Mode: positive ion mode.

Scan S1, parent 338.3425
(57.0709 56) [C4H9+] (69.0708 65) [C5H9+] (81.0707 86) [C6H9+] (83.0864 99) [C6H11+] (95.0864 88) [C7H11+] (97.1018 100) [C7H13+] (107.0863 47) [C8H11+] (109.1018 69) [C8H13+] (111.0811 75) [C7H11O+] (111.1175 57) [C8H15+] (121.1017 62) [C9H13+] (123.1172 60) [C9H15+] (135.1173 71) [C10H15+] (338.3428 64) [precursor]
Interpretation: Ion C22H44NO+, likely [M+H]+ of C22H43NO; structure open. Class: Fatty Acyls. (p = 0.93). Eluted at 16.2 min.

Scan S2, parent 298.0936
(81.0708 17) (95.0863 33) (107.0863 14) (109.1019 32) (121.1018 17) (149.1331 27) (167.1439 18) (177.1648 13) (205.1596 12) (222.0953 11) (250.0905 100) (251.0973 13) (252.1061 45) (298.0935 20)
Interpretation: Losses from the precursor: CH4S to 250.0905. Tentative formulas, best first: C14H20NO2S2+ (score 0.66, explains 87%). The first would be C14H19NO2S2 as [M+H]+. Assuming C14H20NO2S2+: assigned ions: 252.1061 C13H18NO2S+, 250.0905 C13H16NO2S+, 222.0953 C12H16NOS+, 167.1439 C11H19O+, 149.1331 C11H17+, 121.1018 C9H13+, 109.1019 C8H13+, 107.0863 C8H11+, 95.0863 C7H11+, 81.0708 C6H9+. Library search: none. Eluted at 15.5 min.

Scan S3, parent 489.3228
(159.1173 7) [C12H15+] (161.1330 10) [C12H17+] (173.1329 6) [C13H17+] (187.1490 5) [C14H19+] (189.1280 12) [C13H17O+] (207.1384 6) [C13H19O2+] (213.1645 5) [C16H21+] (247.1701 6) [C16H23O2+] (337.2536 7) [C24H33O+] (355.2639 100) [C24H35O2+] (356.2671 6) (373.2747 14) [C24H37O3+] (435.2899 5) [C29H39O3+] (453.3010 5) [C29H41O4+]
Interpretation: Ion formula probably C29H45O6+. (p = 0.81). Eluted at 16.4 min.
Ranked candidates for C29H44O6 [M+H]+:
  CC1(C)CCC2(C(=O)O)CCC3=C(CCC4C3(C)CCC3C4(C)CC(O)C(O)C3(C)C(=O)O)C2C1 (11%)
  something else (89%)

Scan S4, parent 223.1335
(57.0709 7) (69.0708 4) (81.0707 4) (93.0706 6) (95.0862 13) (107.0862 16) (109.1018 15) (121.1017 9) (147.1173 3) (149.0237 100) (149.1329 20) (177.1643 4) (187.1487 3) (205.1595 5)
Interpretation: Ion C13H19O3+, likely [M+H]+ of C13H18O3; structure open. Some main peaks are unassigned, so the spectrum may be mixed. Eluted at 14.9 min.

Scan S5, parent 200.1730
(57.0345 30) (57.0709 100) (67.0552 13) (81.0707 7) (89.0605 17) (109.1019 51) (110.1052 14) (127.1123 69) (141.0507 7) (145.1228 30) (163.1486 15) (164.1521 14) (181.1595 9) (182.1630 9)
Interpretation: Composition C12H23O2+; not identified further. What was isolated is the M+1 isotope of that ion. (p = 0.98). Eluted at 14.6 min.

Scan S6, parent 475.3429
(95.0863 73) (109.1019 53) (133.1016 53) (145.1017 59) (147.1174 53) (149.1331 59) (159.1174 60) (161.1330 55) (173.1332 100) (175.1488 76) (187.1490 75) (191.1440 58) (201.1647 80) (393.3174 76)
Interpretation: By mass alone: 173.1332 C13H17+, 161.1330 C12H17+, 159.1174 C12H15+, 149.1331 C11H17+, 147.1174 C11H15+, 145.1017 C11H13+, 133.1016 C10H13+, 109.1019 C8H13+, 95.0863 C7H11+. No confident formula. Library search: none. Eluted at 15.4 min.

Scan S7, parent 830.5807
(317.2278 1) (325.2533 1) (335.2380 11) [C24H31O+] (343.2640 2) (353.2483 42) [C24H33O2+] (354.2511 2) (355.2639 1) (371.2588 100) [C24H35O3+] (372.2620 5) (389.2693 58) [C24H37O4+] (390.2731 2) (405.2643 3) (424.3071 21) [C24H42NO5+]
Interpretation: Ion formula probably C48H80NO10+. This ion alone may not settle the call. (p = 0.85). Eluted at 15.2 min.

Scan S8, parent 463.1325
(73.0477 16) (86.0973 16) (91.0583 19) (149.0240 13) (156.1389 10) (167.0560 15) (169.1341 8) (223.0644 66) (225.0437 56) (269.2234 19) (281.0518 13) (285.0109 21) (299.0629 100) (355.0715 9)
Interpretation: By mass alone: 86.0973 C5H12N+. Commonly read as 86.0973 (leucine or isoleucine immonium), though other structures fit. No confident formula. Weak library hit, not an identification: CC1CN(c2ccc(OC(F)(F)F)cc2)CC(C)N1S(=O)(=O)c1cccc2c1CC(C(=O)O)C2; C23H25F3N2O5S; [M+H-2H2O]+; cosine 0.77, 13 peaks. Eluted at 15.0 min.

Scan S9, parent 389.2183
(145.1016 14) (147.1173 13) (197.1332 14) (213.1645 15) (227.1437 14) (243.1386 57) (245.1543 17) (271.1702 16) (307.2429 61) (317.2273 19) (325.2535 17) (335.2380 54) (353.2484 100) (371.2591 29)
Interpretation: By mass alone: 147.1173 C11H15+, 145.1016 C11H13+. No confident formula. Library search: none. Eluted at 14.4 min.

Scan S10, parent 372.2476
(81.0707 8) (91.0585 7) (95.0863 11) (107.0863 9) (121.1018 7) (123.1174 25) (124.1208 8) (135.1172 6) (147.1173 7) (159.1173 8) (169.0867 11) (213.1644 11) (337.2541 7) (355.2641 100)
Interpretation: By mass alone: 159.1173 C12H15+, 147.1173 C11H15+, 135.1172 C10H15+, 123.1174 C9H15+, 121.1018 C9H13+, 107.0863 C8H11+, 95.0863 C7H11+, 81.0707 C6H9+. No confident formula. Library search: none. Eluted at 15.6 min.

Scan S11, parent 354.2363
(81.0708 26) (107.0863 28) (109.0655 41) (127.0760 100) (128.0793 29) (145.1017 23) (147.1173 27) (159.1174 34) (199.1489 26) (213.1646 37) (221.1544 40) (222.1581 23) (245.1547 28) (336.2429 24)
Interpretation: Ion C20H33O5+, likely [M+H]+ of C20H32O5; structure open. What was isolated is the M+1 isotope of that ion. (p = 0.73). Eluted at 15.2 min.

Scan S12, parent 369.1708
(95.0499 7) [C6H7O+] (105.0342 100) [C7H5O+] (119.0860 9) [C9H11+] (123.0810 12) [C8H11O+] (135.0810 7) [C9H11O+] (171.1172 6) [C13H15+] (183.1172 8) [C14H15+] (187.1122 6) [C13H15O+] (199.1126 34) [C14H15O+] (201.1284 6) [C14H17O+] (211.1127 19) [C15H15O+] (229.1230 13) [C15H17O2+] (333.2051 6) (351.2336 11)
Interpretation: Ion formula probably C22H25O5+. (p = 0.89). Eluted at 14.7 min.

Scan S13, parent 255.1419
(95.0863 14) [C7H11+] (109.1018 37) [C8H13+] (121.1018 11) [C9H13+] (123.0810 9) [C8H11O+] (137.0965 28) [C9H13O+] (155.0530 68) [C8H11OS+] (159.1173 11) [C12H15+] (177.1282 9) [C12H17O+] (179.1072 100) [C11H15O2+] (181.0688 13) [C10H13OS+] (189.1280 27) [C13H17O+] (219.1389 15) [C14H19O2+] (237.1307 19) (237.1497 11)
Interpretation: Ion C14H23O2S+, likely [M+H]+ of C14H22O2S; structure open. (p = 0.81). Eluted at 14.7 min.

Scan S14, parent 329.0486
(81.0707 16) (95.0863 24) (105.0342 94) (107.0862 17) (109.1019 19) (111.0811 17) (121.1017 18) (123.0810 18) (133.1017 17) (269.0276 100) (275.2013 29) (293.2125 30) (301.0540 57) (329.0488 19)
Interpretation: Losses from the precursor: CO to 301.0540, C2H4O2 to 269.0276. Tentative formulas, best first: C17H13O5S+ (score 0.87, explains 81%). Assuming C17H13O5S+: fragments: 301.0540 C16H13O4S+, 269.0276 C15H9O3S+, 105.0342 C7H5O+. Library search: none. Eluted at 14.2 min.

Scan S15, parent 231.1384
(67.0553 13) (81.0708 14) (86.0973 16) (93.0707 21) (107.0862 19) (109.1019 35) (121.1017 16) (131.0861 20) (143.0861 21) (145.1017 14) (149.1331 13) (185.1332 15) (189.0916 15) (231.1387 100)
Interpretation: Losses from the precursor: C3H6 to 189.0916, CH2O2 to 185.1332. By mass alone: 149.1331 C11H17+, 145.1017 C11H13+, 143.0861 C11H11+, 131.0861 C10H11+, 121.1017 C9H13+, 109.1019 C8H13+, 107.0862 C8H11+, 93.0707 C7H9+, 86.0973 C5H12N+, 81.0708 C6H9+, 67.0553 C5H7+. Commonly read as 86.0973 (leucine or isoleucine immonium), though other structures fit. No confident formula. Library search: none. Eluted at 14.2 min.

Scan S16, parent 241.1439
(67.0552 35) [C5H7+] (81.0343 31) [C5H5O+] (81.0707 66) [C6H9+] (93.0706 36) [C7H9+] (95.0862 74) [C7H11+] (107.0862 35) [C8H11+] (109.1018 100) [C8H13+] (121.1017 78) [C9H13+] (123.0810 77) [C8H11O+] (135.1174 44) [C10H15+] (137.0966 30) [C9H13O+] (159.1174 29) [C12H15+] (177.1279 30) [C12H17O+] (195.1388 29) [C12H19O2+]
Interpretation: Ion C13H21O4+, likely [M+H]+ of C13H20O4; structure open. (p = 0.75). Eluted at 14.5 min.

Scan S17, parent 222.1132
(67.0552 17) [C5H7+] (79.0551 13) [C6H7+] (81.0707 27) [C6H9+] (93.0706 17) [C7H9+] (95.0863 24) [C7H11+] (107.0862 22) [C8H11+] (109.1018 15) [C8H13+] (121.1018 91) [C9H13+] (122.1050 19) (135.1173 15) [C10H15+] (149.0238 25) [C8H5O3+] (177.0555 11) [C10H9O3+] (203.1804 11) (222.1132 100) [precursor]
Interpretation: Ion formula probably C12H16NO3+. (p = 0.85). Eluted at 16.1 min.

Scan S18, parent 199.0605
(57.0345 22) [C3H5O+] (69.0709 26) [C5H9+] (81.0707 21) [C6H9+] (105.0342 21) [C7H5O+] (107.0863 29) (109.1018 100) (111.1175 25) (121.0290 25) [C7H5O2+] (121.1018 35) (123.0447 24) [C7H7O2+] (140.0473 94) [C7H8O3+•] (155.0708 38) [C8H11O3+] (163.1487 73) (181.1594 53)
Interpretation: Ion formula probably C9H11O5+. (p = 0.68). Eluted at 14.6 min.
Ranked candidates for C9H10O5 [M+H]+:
  Syringic acid, COc1cc(C(=O)O)cc(OC)c1O (30%)
  3-Hydroxy-4,5-dimethoxybenzoic acid, COc1cc(C(=O)O)cc(O)c1OC (5%)
  something else (65%)

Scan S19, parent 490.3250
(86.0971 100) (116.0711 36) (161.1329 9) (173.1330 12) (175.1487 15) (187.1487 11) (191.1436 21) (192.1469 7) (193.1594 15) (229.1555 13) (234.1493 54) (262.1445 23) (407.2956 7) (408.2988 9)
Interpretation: By mass alone: 173.1330 C13H17+, 161.1329 C12H17+, 116.0711 C5H10NO2+, 86.0971 C5H12N+. Commonly read as 86.0971 (leucine or isoleucine immonium), though other structures fit. No confident formula. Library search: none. Eluted at 14.5 min.

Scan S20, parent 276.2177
(57.0709 10) [C4H9+] (81.0707 11) [C6H9+] (95.0862 18) [C7H11+] (121.1017 15) [C9H13+] (125.0968 10) [C8H13O+] (135.1172 9) [C10H15+] (161.0966 12) (171.1386 31) [C10H19O2+] (177.1645 29) [C13H21+] (187.1490 13) [C14H19+] (195.1752 26) [C13H23O+] (235.1700 100) (241.1798 12) (259.1913 96) [C14H27O4+]
Interpretation: Ion C14H30NO4+, likely [M+NH4]+ of C14H26O4; structure open. (p = 0.94). Eluted at 15.9 min.
Ranked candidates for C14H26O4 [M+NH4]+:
  Tetradecanedioic acid, O=C(O)CCCCCCCCCCCCC(=O)O (13%)
  something else (87%)

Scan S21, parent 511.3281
(109.1018 5) [C8H13+] (123.0812 4) (137.0967 3) (139.0759 4) [C8H11O2+] (154.1231 10) (175.1487 4) (193.1588 4) (195.1388 100) [C12H19O2+] (196.1427 4) (203.1439 4) [C14H19O+] (221.1544 15) [C14H21O2+] (255.1598 27) [C14H23O4+] (413.2677 60) (414.2711 5)
Interpretation: Ion formula probably C28H47O8+. (p = 0.63). Eluted at 15.4 min.

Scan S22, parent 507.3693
(71.0865 34) [C5H11+] (81.0708 62) [C6H9+] (93.0706 43) [C7H9+] (95.0863 56) [C7H11+] (105.0705 35) [C8H9+] (107.0863 43) [C8H11+] (109.1019 37) [C8H13+] (121.1017 45) [C9H13+] (133.1017 37) [C10H13+] (135.1174 35) [C10H15+] (147.1175 52) [C11H15+] (277.2174 74) [C18H29O2+] (355.2641 41) (356.2677 100)
Interpretation: Ion C30H51O6+, likely [M+H]+ of C30H50O6; structure open. (p = 0.70). Eluted at 13.9 min.

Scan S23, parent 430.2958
(95.0863 4) [C7H11+] (107.0860 4) [C8H11+] (145.1019 5) [C11H13+] (147.1175 5) [C11H15+] (157.1015 4) [C12H13+] (159.1175 6) [C12H15+] (195.1381 4) [C12H19O2+] (207.1388 4) (335.2381 16) [C24H31O+] (343.2644 4) [C23H35O2+] (353.2485 35) [C24H33O2+] (371.2592 16) [C24H35O3+] (389.2697 100) [C24H37O4+] (390.2740 5)
Interpretation: Ion formula probably C26H40NO4+. This ion alone may not settle the call. (p = 0.61). Eluted at 15.2 min.

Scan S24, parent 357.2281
(81.0707 25) [C6H9+] (95.0863 25) [C7H11+] (109.1018 22) [C8H13+] (121.1017 21) [C9H13+] (123.1174 19) [C9H15+] (133.1017 22) [C10H13+] (135.1174 17) [C10H15+] (145.1017 18) [C11H13+] (147.1173 19) [C11H15+] (149.0966 21) [C10H13O+] (163.1122 24) [C11H15O+] (239.1801 16) [C18H23+] (257.1909 19) [C18H25O+] (275.2015 100) [C18H27O2+]
Interpretation: Ion C19H33O6+, likely [M+H]+ of C19H32O6; structure open. (p = 0.89). Eluted at 14.4 min.

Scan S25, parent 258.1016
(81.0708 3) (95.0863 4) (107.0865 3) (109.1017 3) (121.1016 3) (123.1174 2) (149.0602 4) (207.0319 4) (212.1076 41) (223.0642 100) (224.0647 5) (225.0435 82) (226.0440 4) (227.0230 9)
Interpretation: Likely siloxane background ion. (p = 0.95). Eluted at 15.0 min.

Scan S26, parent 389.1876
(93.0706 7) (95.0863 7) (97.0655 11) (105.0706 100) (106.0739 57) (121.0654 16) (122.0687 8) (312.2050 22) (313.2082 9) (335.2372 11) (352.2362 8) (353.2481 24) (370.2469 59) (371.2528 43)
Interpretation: Ion formula probably C22H27O6+. What was isolated is the M+2 isotope of that ion. Eluted at 15.7 min.

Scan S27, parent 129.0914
(55.0189 17) [C3H3O+] (55.0553 74) [C4H7+] (59.0502 22) [C3H7O+] (69.0708 100) [C5H9+] (71.0501 28) [C4H7O+] (73.0293 53) [C3H5O2+] (73.0657 13) [C4H9O+] (83.0500 25) [C5H7O+] (83.0864 89) [C6H11+] (84.0453 11) (101.0604 15) [C5H9O2+] (111.0448 23) (111.0811 39) [C7H11O+] (129.0917 19) [precursor]
Interpretation: Ion C7H13O2+, likely [M+H]+ of C7H12O2; structure open. (p = 0.89). Eluted at 14.3 min.

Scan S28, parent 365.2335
(69.0709 33) [C5H9+] (95.0863 33) [C7H11+] (121.1018 18) [C9H13+] (123.1176 27) [C9H15+] (165.0917 25) [C10H13O2+] (175.1489 49) [C13H19+] (213.1650 20) [C16H21+] (241.1957 56) [C18H25+] (269.1910 100) [C19H25O+] (287.2019 51) [C19H27O2+] (297.1863 48) [C20H25O2+] (301.2186 58) [C20H29O2+] (315.1963 53) [C20H27O3+] (319.1911 19) [C19H27O4+]
Interpretation: Ion C21H33O5+, likely [M+H]+ of C21H32O5; structure open. (p = 0.89). Eluted at 15.9 min.

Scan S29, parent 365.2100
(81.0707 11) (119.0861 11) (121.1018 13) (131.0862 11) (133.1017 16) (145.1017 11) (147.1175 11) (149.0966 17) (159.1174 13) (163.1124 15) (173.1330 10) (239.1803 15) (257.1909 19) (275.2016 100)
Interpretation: By mass alone: 173.1330 C13H17+, 159.1174 C12H15+, 147.1175 C11H15+, 145.1017 C11H13+, 133.1017 C10H13+, 131.0862 C10H11+, 121.1018 C9H13+, 119.0861 C9H11+, 81.0707 C6H9+. Tentative formulas, best first: C22H30NaO3+ (score 0.14, explains 100%). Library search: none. Eluted at 15.6 min.

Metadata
Organism: Mus musculus
Acquired on: Q-Exactive
Study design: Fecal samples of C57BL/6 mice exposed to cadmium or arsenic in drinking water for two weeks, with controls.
Time: 2 weeks exposure
Material: feces
Medium: drinking water
Method: nanoLC Q-Exactive positive DDA
Strain: C57BL/6
Title: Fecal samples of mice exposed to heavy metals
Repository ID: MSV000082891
